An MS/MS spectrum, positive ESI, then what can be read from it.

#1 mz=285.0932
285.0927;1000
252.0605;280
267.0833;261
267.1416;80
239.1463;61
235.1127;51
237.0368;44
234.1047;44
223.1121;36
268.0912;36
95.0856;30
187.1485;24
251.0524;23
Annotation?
Neutral losses: H2O to 267.0833. By mass alone: 95.0856 C7H11+. No formula scored well. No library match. RT = 235 s

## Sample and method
Source given for the study: environmental samples
Acquired on: Q Exactive
Preparation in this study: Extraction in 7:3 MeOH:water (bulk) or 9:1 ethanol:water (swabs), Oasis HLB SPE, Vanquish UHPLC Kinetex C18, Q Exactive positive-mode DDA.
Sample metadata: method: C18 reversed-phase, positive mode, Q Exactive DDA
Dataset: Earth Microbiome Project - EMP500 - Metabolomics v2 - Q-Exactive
